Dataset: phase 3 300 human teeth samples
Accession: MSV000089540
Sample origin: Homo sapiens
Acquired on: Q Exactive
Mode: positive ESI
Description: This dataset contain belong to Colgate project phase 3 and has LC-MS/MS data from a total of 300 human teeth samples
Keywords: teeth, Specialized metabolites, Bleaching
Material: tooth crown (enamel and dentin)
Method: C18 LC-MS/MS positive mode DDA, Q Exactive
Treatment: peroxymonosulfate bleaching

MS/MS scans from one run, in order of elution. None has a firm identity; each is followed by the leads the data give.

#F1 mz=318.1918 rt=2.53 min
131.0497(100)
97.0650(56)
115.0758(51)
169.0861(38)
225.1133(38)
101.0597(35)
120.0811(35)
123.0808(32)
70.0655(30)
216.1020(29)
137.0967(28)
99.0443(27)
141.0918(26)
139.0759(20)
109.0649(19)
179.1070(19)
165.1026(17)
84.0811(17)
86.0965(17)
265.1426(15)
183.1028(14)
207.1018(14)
The ion is C15H28NO6+. This scan alone may not settle the call.
Fragment ions: 97.0650 = C6H9O+ | 99.0443 = C5H7O2+ | 101.0597 = C5H9O2+ | 109.0649 = C7H9O+ | 115.0758 = C6H11O2+ | 123.0808 = C8H11O+ | 131.0497 = C9H7O+ | 137.0967 = C9H13O+ | 139.0759 = C8H11O2+ | 141.0918 = C8H13O2+ | 169.0861 = C9H13O3+ | 183.1028 = C10H15O3+ | 207.1018 = C12H15O3+ | 216.1020 = C13H14NO2+ | 225.1133 = C12H17O4+ loss of C3H11NO2

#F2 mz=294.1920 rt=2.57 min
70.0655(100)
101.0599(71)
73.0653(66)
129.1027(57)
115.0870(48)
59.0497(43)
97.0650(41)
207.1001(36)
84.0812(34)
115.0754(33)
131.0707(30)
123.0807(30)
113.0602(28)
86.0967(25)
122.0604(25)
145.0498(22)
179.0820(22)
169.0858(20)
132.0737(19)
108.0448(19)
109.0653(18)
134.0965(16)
Tentative composition C13H28NO6+. This scan alone may not settle the call.
Fragment ions: 59.0497 = C3H7O+ | 73.0653 = C4H9O+ | 97.0650 = C6H9O+ | 101.0599 = C5H9O2+ | 109.0653 = C7H9O+ | 113.0602 = C6H9O2+ | 115.0754 = C6H11O2+ | 123.0807 = C8H11O+ | 131.0707 = C6H11O3+ | 145.0498 = C6H9O4+

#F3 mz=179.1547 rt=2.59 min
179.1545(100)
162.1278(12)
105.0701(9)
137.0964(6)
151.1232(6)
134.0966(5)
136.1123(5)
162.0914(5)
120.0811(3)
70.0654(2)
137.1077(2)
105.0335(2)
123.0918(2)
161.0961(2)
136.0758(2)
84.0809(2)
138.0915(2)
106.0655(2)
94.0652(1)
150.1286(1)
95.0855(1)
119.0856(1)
Likely formula C11H18N2 ([M+H]+, ion C11H19N2+).
Fragment ions: 70.0654 = C4H8N+ | 84.0809 = C5H10N+ loss of C6H9N | 94.0652 = C6H8N+ loss of C5H11N | 95.0855 = C7H11+ loss of C4H8N2 | 105.0701 = C8H9+ loss of C3H10N2 | 106.0655 = C7H8N+ loss of C4H11N | 119.0856 = C9H11+ loss of C2H8N2 | 120.0811 = C8H10N+ loss of C3H9N | 123.0918 = C7H11N2+ loss of C4H8 | 134.0966 = C9H12N+ loss of C2H7N | 136.1123 = C9H14N+ loss of C2H5N | 137.1077 = C8H13N2+ loss of C3H6 | 150.1286 = C10H16N+ loss of CH3N | 151.1232 = C9H15N2+ loss of C2H4 | 162.1278 = C11H16N+ loss of NH3 | 179.1545 = C11H19N2+ precursor

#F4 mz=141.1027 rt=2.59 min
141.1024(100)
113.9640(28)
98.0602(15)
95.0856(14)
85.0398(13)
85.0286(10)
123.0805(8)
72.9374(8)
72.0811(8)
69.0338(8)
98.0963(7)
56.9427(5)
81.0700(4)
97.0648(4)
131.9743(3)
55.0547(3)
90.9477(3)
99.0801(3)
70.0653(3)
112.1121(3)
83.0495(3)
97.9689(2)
Likely formula C7H12N2O ([M+H]+, ion C7H13N2O+).

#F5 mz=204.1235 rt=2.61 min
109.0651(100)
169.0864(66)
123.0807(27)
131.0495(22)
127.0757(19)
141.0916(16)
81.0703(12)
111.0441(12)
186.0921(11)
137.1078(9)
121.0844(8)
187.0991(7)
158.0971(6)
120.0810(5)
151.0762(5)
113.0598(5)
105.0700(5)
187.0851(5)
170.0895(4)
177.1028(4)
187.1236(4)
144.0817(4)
Mass differences fit H2O + NH3 to 169.0864. Candidate ion formulas, none certain: C9H18NO4+ (score 0.63, explains 65%). If C9H18NO4+: main product ions: 169.0864 C9H13O3+, 151.0762 C9H11O2+, 141.0916 C8H13O2+, 127.0757 C7H11O2+, 123.0807 C8H11O+, 120.0810 C8H10N+, 113.0598 C6H9O2+, 111.0441 C6H7O2+, 109.0651 C7H9O+, 105.0700 C8H9+, 81.0703 C6H9+.

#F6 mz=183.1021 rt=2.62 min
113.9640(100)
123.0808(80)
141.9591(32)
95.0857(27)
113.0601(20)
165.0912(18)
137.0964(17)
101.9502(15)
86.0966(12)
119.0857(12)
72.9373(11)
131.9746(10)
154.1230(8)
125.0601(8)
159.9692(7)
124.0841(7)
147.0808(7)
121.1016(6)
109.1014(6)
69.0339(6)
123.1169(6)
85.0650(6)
Mass differences fit H2O to 165.0912, CH2O2 to 137.0964, C2H4O2 to 123.0808, CH2O2 + H2O to 119.0857. Fragments with one fitting formula: 137.0964 C9H13O+, 125.0601 C7H9O2+, 123.1169 C9H15+, 123.0808 C8H11O+, 121.1016 C9H13+, 119.0857 C9H11+, 113.0601 C6H9O2+, 109.1014 C8H13+, 95.0857 C7H11+, 85.0650 C5H9O+, 69.0339 C4H5O+.

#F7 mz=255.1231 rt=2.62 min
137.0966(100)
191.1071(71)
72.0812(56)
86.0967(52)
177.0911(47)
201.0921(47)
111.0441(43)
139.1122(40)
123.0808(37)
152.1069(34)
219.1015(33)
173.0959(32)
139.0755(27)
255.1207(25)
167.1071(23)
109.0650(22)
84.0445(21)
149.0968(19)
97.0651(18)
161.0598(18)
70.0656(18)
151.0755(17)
Mass differences fit 2 H2O to 219.1015, 3 H2O to 201.0921, CH2O2 + H2O to 191.1071, C5H8O4 to 123.0808. Fragments with one fitting formula: 149.0968 C10H13O+, 139.1122 C9H15O+, 137.0966 C9H13O+, 123.0808 C8H11O+, 111.0441 C6H7O2+, 109.0650 C7H9O+, 97.0651 C6H9O+, 86.0967 C5H12N+, 84.0445 C4H6NO+, 72.0812 C4H10N+, 70.0656 C4H8N+. Commonly read as 86.0967 (leucine or isoleucine immonium), 84.0445 (glutamate or glutamine fragment), 70.0656 (proline immonium), though other structures fit.

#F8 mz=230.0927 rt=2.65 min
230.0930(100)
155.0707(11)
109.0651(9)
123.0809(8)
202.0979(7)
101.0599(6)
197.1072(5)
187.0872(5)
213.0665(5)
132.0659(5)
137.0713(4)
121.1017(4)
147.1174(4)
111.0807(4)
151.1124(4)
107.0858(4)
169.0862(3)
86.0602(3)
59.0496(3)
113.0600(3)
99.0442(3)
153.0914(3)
Mass differences fit NH3 to 213.0665, CO to 202.0979, HNCO to 187.0872. Fragments with one fitting formula: 155.0707 C8H11O3+, 151.1124 C10H15O+, 137.0713 C7H9N2O+, 123.0809 C8H11O+, 121.1017 C9H13+, 113.0600 C6H9O2+, 111.0807 C7H11O+, 109.0651 C7H9O+, 107.0858 C8H11+, 101.0599 C5H9O2+, 99.0442 C5H7O2+, 86.0602 C4H8NO+, 59.0496 C3H7O+.

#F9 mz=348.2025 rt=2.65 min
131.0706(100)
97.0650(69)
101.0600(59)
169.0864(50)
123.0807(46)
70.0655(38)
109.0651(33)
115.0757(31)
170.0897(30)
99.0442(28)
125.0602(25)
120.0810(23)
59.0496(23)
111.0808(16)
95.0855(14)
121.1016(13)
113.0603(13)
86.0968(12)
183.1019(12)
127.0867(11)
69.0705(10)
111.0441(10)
Tentative composition C16H30NO7+.
Fragment ions: 59.0496 = C3H7O+ | 69.0705 = C5H9+ | 95.0855 = C7H11+ | 97.0650 = C6H9O+ | 99.0442 = C5H7O2+ | 101.0600 = C5H9O2+ | 109.0651 = C7H9O+ | 111.0441 = C6H7O2+ | 111.0808 = C7H11O+ | 113.0603 = C6H9O2+ | 115.0757 = C6H11O2+ | 121.1016 = C9H13+ | 123.0807 = C8H11O+ | 125.0602 = C7H9O2+ | 131.0706 = C6H11O3+ | 169.0864 = C9H13O3+ | 183.1019 = C10H15O3+

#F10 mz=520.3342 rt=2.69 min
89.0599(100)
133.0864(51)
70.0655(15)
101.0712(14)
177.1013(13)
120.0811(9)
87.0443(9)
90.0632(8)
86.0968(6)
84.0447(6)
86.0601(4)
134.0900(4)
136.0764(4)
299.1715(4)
Tentative composition C22H50NO12+.
Fragment ions: 87.0443 = C4H7O2+ | 89.0599 = C4H9O2+ | 133.0864 = C6H13O3+

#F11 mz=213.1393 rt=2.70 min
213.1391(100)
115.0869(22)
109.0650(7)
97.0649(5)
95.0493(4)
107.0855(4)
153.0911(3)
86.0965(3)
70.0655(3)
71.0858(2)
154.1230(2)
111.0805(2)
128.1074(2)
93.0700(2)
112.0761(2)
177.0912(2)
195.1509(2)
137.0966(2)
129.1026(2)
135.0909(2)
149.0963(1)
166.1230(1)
The ion is C14H17N2+. This scan alone may not settle the call.

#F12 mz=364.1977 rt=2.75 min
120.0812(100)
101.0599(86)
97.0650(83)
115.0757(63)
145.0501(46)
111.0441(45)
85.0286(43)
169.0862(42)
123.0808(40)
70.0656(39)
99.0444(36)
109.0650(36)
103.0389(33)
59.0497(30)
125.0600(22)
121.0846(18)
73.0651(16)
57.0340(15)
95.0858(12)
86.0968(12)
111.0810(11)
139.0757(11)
Tentative composition C16H30NO8+. This scan alone may not settle the call.
Fragment ions: 57.0340 = C3H5O+ | 59.0497 = C3H7O+ | 73.0651 = C4H9O+ | 85.0286 = C4H5O2+ | 95.0858 = C7H11+ | 97.0650 = C6H9O+ | 99.0444 = C5H7O2+ | 101.0599 = C5H9O2+ | 103.0389 = C4H7O3+ | 109.0650 = C7H9O+ | 111.0441 = C6H7O2+ | 111.0810 = C7H11O+ | 115.0757 = C6H11O2+ | 123.0808 = C8H11O+ | 125.0600 = C7H9O2+ | 139.0757 = C8H11O2+ | 145.0501 = C6H9O4+ | 169.0862 = C9H13O3+

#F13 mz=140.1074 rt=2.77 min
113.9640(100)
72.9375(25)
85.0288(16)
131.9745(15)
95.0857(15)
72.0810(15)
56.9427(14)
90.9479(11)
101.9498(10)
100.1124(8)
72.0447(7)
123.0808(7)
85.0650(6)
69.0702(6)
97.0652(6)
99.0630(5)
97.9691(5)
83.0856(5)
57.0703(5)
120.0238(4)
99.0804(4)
Tentative composition C8H14NO+. Some main peaks are unassigned, so the spectrum may be mixed.

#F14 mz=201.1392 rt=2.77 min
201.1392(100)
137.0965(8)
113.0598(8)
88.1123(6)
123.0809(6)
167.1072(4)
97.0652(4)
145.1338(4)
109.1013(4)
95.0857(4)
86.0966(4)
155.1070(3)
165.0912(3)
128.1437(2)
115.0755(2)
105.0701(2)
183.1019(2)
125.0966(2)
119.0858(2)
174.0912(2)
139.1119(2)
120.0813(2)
The ion is C13H17N2+. This scan alone may not settle the call.

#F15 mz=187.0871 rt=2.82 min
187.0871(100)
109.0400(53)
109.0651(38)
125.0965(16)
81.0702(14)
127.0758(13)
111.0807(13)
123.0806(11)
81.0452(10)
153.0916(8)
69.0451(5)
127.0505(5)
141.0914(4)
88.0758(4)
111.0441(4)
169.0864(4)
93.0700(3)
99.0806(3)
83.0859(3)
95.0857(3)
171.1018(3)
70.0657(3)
Likely formula C11H10N2O ([M+H]+, ion C11H11N2O+).
Fragment ions: 69.0451 = C3H5N2+ | 81.0452 = C4H5N2+ | 93.0700 = C7H9+ loss of C4H2N2O | 109.0400 = C5H5N2O+ loss of C6H6 | 109.0651 = C7H9O+ loss of C4H2N2 | 187.0871 = C11H11N2O+ precursor

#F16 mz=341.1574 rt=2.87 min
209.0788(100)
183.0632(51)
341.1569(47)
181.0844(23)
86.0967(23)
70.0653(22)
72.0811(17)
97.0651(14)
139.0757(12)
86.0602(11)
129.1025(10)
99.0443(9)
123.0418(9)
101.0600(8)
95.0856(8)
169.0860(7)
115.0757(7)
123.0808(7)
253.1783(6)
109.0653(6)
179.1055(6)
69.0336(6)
Fragments with one fitting formula: 129.1025 C6H13N2O+, 123.0808 C8H11O+, 115.0757 C6H11O2+, 109.0653 C7H9O+, 101.0600 C5H9O2+, 99.0443 C5H7O2+, 97.0651 C6H9O+, 95.0856 C7H11+, 86.0967 C5H12N+, 86.0602 C4H8NO+, 72.0811 C4H10N+, 70.0653 C4H8N+, 69.0336 C4H5O+. Commonly read as 86.0967 (leucine or isoleucine immonium), 70.0653 (proline immonium), though other structures fit. Candidate ion formulas, none certain: C13H21N6O5+ (score 0.36, explains 100%).

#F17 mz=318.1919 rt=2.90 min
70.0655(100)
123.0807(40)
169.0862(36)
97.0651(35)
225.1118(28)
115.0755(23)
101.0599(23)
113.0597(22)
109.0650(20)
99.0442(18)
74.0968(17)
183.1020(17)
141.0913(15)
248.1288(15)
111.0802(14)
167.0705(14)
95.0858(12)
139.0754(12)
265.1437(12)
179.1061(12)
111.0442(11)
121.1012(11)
The ion is C15H28NO6+. This scan alone may not settle the call.
Fragment ions: 95.0858 = C7H11+ | 97.0651 = C6H9O+ | 99.0442 = C5H7O2+ | 101.0599 = C5H9O2+ | 109.0650 = C7H9O+ | 111.0442 = C6H7O2+ | 111.0802 = C7H11O+ | 113.0597 = C6H9O2+ | 115.0755 = C6H11O2+ | 121.1012 = C9H13+ | 123.0807 = C8H11O+ | 139.0754 = C8H11O2+ | 141.0913 = C8H13O2+ | 167.0705 = C9H11O3+ | 169.0862 = C9H13O3+ | 183.1020 = C10H15O3+ | 225.1118 = C12H17O4+ loss of C3H11NO2 | 248.1288 = C14H18NO3+ loss of CH10O3 | 265.1437 = C15H21O4+ loss of 2 H2O + NH3

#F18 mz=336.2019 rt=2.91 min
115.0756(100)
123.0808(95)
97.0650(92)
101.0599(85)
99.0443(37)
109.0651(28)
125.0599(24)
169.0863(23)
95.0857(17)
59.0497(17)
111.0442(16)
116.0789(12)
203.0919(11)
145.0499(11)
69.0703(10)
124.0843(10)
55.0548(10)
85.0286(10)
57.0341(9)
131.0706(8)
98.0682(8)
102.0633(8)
Likely formula C15H26O7 ([M+NH4]+, ion C15H30NO7+).
Fragment ions: 55.0548 = C4H7+ | 57.0341 = C3H5O+ | 59.0497 = C3H7O+ | 69.0703 = C5H9+ | 85.0286 = C4H5O2+ | 95.0857 = C7H11+ | 97.0650 = C6H9O+ | 99.0443 = C5H7O2+ | 101.0599 = C5H9O2+ | 109.0651 = C7H9O+ | 111.0442 = C6H7O2+ | 115.0756 = C6H11O2+ | 123.0808 = C8H11O+ | 125.0599 = C7H9O2+ | 131.0706 = C6H11O3+ | 145.0499 = C6H9O4+ | 169.0863 = C9H13O3+ | 203.0919 = C9H15O5+

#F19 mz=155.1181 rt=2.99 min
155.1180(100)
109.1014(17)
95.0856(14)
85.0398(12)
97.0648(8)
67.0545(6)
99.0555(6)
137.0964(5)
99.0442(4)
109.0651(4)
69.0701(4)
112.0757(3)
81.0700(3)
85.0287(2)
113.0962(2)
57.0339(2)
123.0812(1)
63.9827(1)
Likely formula C8H14N2O ([M+H]+, ion C8H15N2O+).
Fragment ions: 57.0339 = C3H5O+ loss of C5H10N2 | 67.0545 = C5H7+ loss of C3H8N2O | 69.0701 = C5H9+ loss of C3H6N2O | 81.0700 = C6H9+ loss of C2H6N2O | 85.0398 = C3H5N2O+ loss of C5H10 | 95.0856 = C7H11+ loss of CH4N2O | 97.0648 = C6H9O+ loss of C2H6N2 | 99.0555 = C4H7N2O+ loss of C4H8 | 109.0651 = C7H9O+ loss of CH6N2 | 112.0757 = C6H10NO+ loss of C2H5N | 113.0962 = C7H13O+ loss of CH2N2 | 155.1180 = C8H15N2O+ precursor
Structure candidates for C8H14N2O [M+H]+, most likely first: 13% 4-pentyl-1,3-dihydroimidazol-2-one, CCCCCc1c[nH]c(=O)[nH]1 | 87% other

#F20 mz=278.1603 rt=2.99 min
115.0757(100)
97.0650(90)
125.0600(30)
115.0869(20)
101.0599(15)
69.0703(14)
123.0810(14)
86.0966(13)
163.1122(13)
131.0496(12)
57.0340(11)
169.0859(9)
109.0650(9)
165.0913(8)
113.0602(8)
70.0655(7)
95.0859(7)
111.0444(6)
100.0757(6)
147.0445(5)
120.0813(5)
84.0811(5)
Likely formula C12H20O6 ([M+NH4]+, ion C12H24NO6+).
Fragment ions: 57.0340 = C3H5O+ | 69.0703 = C5H9+ | 95.0859 = C7H11+ | 97.0650 = C6H9O+ | 101.0599 = C5H9O2+ | 109.0650 = C7H9O+ | 111.0444 = C6H7O2+ | 113.0602 = C6H9O2+ | 115.0757 = C6H11O2+ | 123.0810 = C8H11O+ | 125.0600 = C7H9O2+ | 131.0496 = C9H7O+ | 147.0445 = C9H7O2+ | 163.1122 = C11H15O+ | 165.0913 = C10H13O2+ | 169.0859 = C9H13O3+

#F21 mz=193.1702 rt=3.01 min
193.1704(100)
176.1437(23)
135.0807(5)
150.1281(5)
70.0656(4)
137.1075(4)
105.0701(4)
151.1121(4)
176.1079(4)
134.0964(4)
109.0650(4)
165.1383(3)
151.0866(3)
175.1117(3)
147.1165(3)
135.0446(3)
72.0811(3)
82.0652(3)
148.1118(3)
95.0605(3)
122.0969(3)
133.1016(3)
Likely formula C12H20N2 ([M+H]+, ion C12H21N2+).
Fragment ions: 70.0656 = C4H8N+ | 72.0811 = C4H10N+ | 82.0652 = C5H8N+ | 95.0605 = C5H7N2+ loss of C7H14 | 105.0701 = C8H9+ loss of C4H12N2 | 122.0969 = C8H12N+ loss of C4H9N | 133.1016 = C10H13+ loss of C2H8N2 | 134.0964 = C9H12N+ loss of C3H9N | 137.1075 = C8H13N2+ loss of C4H8 | 147.1165 = C11H15+ loss of CH6N2 | 148.1118 = C10H14N+ loss of C2H7N | 150.1281 = C10H16N+ loss of C2H5N | 165.1383 = C10H17N2+ loss of C2H4 | 176.1437 = C12H18N+ loss of NH3 | 193.1704 = C12H21N2+ precursor

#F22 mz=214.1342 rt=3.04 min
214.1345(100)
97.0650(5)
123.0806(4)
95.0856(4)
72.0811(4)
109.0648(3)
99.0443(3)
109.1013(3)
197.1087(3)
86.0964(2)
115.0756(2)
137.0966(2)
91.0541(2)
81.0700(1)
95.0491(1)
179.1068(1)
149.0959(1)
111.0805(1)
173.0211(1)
Tentative composition C13H16N3+. This scan alone may not settle the call.
